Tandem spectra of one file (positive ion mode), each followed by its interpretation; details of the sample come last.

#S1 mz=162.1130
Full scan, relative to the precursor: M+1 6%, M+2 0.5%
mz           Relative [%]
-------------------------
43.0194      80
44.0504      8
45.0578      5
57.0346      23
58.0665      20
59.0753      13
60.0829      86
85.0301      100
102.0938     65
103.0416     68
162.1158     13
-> Composition C7H16NO3+; not identified further. This scan alone may not settle the call. Some main peaks are unassigned, so the spectrum may be mixed. Retention time: 343 s.

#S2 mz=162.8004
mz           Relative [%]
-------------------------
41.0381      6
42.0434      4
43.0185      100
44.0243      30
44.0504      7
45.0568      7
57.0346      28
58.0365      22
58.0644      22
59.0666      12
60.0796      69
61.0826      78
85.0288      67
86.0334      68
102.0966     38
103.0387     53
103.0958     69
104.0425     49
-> No formula scored well. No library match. The spectrum may be mixed. Retention time: 343 s.

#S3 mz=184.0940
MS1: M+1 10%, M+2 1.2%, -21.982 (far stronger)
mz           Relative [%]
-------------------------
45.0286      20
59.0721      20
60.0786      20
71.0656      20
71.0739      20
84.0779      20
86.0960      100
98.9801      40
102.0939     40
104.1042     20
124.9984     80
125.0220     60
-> Composition C7H15NNaO3+; not identified further. Another ion of the same compound would help confirm this. Retention time: 344 s.

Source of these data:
Species: Homo sapiens
Acquired on: ABI Sciex 6600 TripleTOF
Material: Cultured cells
Genotype: wild type
Strain: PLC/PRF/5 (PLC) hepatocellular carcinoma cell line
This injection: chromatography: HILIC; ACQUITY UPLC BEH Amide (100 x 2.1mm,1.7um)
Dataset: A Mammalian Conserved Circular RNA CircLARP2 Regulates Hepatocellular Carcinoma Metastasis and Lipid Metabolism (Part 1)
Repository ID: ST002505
